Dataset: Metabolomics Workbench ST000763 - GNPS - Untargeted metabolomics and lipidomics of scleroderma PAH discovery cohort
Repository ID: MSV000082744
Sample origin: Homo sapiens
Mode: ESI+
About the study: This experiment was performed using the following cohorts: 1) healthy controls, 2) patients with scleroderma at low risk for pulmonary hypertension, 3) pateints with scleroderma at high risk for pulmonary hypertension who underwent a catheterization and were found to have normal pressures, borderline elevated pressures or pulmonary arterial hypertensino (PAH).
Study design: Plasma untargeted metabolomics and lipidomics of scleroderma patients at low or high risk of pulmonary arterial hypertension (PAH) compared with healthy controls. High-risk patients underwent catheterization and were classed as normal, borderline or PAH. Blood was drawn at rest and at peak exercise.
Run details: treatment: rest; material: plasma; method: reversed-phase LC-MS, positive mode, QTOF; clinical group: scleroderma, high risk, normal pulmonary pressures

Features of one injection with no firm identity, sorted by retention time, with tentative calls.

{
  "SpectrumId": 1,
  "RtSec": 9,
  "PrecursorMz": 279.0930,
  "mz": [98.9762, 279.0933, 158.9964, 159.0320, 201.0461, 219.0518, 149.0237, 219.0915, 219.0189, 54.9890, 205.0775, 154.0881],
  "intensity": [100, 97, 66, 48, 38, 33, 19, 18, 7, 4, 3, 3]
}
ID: The ion is C18H16OP+. Some main peaks are unassigned, so the spectrum may be mixed.

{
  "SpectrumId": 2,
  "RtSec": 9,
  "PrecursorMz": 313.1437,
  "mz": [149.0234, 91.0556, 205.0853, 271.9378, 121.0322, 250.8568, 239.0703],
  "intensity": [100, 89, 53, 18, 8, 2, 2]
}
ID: [M+H]+ of C19H20O4; probably Benzyl butyl phthalate, CCCCOC(=O)c1ccccc1C(=O)OCc1ccccc1 or a near isomer. Likely class: Benzene and substituted derivatives. Estimated probability 0.81.
Assigned peaks: 149.0234 C8H5O3+; 205.0853 C12H13O3+
Possible structures for C19H20O4 [M+H]+ (probability): Benzyl butyl phthalate, CCCCOC(=O)c1ccccc1C(=O)OCc1ccccc1 (45%); not listed (55%)

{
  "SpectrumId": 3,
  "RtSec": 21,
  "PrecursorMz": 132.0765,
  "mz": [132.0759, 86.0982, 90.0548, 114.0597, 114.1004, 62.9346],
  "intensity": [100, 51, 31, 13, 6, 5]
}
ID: Ion formula probably C4H10N3O2+.

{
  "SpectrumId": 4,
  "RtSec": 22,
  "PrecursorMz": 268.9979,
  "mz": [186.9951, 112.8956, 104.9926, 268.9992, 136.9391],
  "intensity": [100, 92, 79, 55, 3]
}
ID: Likely salt cluster ion: C6H9O6Na4+. Estimated probability 0.97.

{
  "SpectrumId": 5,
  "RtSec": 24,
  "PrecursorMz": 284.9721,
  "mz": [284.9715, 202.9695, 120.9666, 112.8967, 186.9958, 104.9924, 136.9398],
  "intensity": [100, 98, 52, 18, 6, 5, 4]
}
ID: Reads as inorganic or metal-containing ion. Estimated probability 0.80.

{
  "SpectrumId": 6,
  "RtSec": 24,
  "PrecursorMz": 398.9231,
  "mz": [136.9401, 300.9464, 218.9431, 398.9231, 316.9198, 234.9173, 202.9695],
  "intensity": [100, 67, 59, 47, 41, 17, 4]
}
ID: Reads as inorganic or metal-containing ion. Estimated probability 0.80.

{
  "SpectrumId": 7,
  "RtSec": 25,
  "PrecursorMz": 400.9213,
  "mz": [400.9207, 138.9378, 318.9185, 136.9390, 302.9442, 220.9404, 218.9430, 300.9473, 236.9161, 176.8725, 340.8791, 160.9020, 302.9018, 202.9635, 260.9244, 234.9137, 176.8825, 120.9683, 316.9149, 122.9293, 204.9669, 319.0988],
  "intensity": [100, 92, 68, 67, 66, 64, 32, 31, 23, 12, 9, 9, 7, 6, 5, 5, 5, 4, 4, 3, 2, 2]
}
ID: Reads as inorganic or metal-containing ion. Estimated probability 0.80.

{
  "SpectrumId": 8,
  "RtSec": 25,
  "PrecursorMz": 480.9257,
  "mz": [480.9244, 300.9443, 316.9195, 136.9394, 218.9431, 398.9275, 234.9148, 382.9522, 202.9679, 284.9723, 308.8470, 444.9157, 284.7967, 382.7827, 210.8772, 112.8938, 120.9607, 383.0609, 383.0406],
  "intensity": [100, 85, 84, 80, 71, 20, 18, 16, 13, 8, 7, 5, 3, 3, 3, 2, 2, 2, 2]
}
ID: Reads as inorganic or metal-containing ion. Estimated probability 0.80.

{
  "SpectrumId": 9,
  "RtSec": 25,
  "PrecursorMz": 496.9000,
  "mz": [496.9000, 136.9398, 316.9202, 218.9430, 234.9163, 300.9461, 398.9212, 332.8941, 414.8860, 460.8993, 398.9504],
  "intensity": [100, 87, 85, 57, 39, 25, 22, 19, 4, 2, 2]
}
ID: Reads as inorganic or metal-containing ion. Estimated probability 0.80.

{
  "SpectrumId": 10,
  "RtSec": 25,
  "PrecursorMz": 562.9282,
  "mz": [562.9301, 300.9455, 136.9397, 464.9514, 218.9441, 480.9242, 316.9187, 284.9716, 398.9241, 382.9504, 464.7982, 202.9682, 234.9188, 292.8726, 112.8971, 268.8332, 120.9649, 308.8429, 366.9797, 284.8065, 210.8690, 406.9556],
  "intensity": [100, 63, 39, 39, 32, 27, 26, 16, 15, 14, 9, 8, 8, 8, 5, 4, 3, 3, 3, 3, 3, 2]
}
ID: Reads as inorganic or metal-containing ion. Estimated probability 0.80.

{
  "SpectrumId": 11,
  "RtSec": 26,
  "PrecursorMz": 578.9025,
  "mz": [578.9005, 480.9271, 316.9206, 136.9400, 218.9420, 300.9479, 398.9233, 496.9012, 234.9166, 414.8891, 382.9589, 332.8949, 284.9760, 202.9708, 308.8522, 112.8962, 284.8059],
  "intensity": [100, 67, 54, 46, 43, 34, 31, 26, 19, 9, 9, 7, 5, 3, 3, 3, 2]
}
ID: Reads as inorganic or metal-containing ion. Estimated probability 0.80.

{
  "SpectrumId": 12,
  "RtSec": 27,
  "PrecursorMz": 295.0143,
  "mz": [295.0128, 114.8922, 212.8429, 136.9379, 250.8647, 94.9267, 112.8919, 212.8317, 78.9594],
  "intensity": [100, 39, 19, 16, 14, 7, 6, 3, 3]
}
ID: Reads as inorganic or metal-containing ion. Estimated probability 0.80.

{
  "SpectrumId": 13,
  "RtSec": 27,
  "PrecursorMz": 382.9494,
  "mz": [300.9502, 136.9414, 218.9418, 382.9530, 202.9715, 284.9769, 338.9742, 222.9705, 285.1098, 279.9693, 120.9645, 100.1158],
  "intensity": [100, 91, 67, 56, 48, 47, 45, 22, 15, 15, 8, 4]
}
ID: Reads as inorganic or metal-containing ion. Estimated probability 0.80.

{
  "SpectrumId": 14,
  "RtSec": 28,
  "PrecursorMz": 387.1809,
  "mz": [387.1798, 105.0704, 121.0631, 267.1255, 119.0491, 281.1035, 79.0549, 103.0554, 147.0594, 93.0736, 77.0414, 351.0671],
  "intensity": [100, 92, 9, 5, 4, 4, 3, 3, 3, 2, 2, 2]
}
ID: [M+H]+ of C22H26O6; best candidate, uncertain: Cc1ccc(C2OC3COC(c4ccc(C)cc4)OC3C(C(O)CO)O2)cc1. This scan alone may not settle the call. Estimated probability 0.55.
Assigned peaks: 105.0704 C8H9+; 119.0491 C8H7O+; 387.1798 C22H27O6+ precursor
Possible structures for C22H26O6 [M+H]+ (probability): Cc1ccc(C2OC3COC(c4ccc(C)cc4)OC3C(C(O)CO)O2)cc1 (55%); Cc1ccc(COC2OC3COC(c4ccc(C)cc4)OC3C(O)C2O)cc1 (4%); not listed (41%)

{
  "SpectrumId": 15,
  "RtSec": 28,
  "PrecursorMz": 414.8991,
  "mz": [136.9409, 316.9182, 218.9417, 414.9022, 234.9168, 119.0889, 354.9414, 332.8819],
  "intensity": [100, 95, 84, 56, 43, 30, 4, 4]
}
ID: Reads as inorganic or metal-containing ion. Estimated probability 0.80.

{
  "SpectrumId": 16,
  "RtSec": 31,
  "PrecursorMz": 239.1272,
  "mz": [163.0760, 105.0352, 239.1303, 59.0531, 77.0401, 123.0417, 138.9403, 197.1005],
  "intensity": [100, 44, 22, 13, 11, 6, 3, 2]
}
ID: Likely formula C13H18O4 ([M+H]+, ion C13H19O4+). Likely class: Benzene and substituted derivatives. This scan alone may not settle the call. Estimated probability 0.91.
Assigned peaks: 163.0760 C10H11O2+ (loss of C3H8O2); 239.1303 C13H19O4+ precursor
Possible structures for C13H18O4 [M+H]+ (probability): 1-(2-hydroxypropoxy)propan-2-yl benzoate, CC(O)COCC(C)OC(=O)c1ccccc1 (16%); 1-(1-hydroxypropan-2-yloxy)propan-2-yl benzoate, CC(CO)OCC(C)OC(=O)c1ccccc1 (5%); 2-(2-hydroxypropoxy)propyl benzoate, CC(O)COC(C)COC(=O)c1ccccc1 (3%); 3-(3-hydroxypropoxy)propyl benzoate, O=C(OCCCOCCCO)c1ccccc1 (3%); not listed (73%)

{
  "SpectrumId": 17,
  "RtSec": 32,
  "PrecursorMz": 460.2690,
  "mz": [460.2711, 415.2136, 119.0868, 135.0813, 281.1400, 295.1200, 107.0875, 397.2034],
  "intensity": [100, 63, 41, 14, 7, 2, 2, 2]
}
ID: Ion formula probably C26H38NO6+. Estimated probability 0.59.
Assigned peaks: 119.0868 C9H11+; 135.0813 C9H11O+; 281.1400 C15H21O5+; 415.2136 C24H31O6+ (loss of C2H7N); 460.2711 C26H38NO6+ precursor

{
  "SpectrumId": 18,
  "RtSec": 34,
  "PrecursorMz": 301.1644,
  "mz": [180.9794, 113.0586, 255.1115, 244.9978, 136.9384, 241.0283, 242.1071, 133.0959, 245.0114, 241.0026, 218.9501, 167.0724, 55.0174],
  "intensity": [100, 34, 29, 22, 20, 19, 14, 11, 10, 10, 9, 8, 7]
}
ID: Ion formula probably C15H25O6+. This scan alone may not settle the call. Some main peaks are unassigned, so the spectrum may be mixed.

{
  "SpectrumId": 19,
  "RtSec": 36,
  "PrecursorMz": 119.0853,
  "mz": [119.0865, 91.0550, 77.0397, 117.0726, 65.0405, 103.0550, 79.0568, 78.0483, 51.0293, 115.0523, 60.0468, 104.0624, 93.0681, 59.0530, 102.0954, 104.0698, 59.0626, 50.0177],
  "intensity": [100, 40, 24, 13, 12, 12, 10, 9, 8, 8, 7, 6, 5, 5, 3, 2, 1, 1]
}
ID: Ion formula probably C9H11+. May be an in-source fragment. Estimated probability 0.90.
Assigned peaks: 77.0397 C6H5+ (loss of C3H6); 91.0550 C7H7+ (loss of C2H4); 103.0550 C8H7+ (loss of CH4); 104.0624 C8H8+•; 119.0865 C9H11+ precursor

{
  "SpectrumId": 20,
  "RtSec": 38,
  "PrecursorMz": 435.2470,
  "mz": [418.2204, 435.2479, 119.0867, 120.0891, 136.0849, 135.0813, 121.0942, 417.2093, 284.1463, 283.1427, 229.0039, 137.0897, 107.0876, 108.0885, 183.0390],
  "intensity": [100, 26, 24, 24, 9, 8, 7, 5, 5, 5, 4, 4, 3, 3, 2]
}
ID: Neutral losses: NH3 to 418.2204. Small ions: 135.0813 C9H11O+, 119.0867 C9H11+. No confident formula. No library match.

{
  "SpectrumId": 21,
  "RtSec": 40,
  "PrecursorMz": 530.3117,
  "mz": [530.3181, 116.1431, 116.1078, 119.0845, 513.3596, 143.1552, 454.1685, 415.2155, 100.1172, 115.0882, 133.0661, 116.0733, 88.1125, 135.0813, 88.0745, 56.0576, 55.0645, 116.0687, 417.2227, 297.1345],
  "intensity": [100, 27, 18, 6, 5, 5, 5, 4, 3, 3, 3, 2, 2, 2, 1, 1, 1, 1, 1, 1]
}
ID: Small ions: 143.1552 C8H19N2+, 135.0813 C9H11O+, 116.1431 C7H18N+, 116.1078 C6H14NO+, 88.1125 C5H14N+. No confident formula. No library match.

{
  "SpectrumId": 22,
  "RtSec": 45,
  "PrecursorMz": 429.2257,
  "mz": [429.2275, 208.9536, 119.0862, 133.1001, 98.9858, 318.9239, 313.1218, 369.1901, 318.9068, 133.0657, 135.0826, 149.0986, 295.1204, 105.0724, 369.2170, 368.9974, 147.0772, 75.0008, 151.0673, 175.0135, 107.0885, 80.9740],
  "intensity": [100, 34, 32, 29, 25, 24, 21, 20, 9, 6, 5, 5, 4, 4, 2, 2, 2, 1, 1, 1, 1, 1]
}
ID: Ion formula probably C25H33O6+. This scan alone may not settle the call.
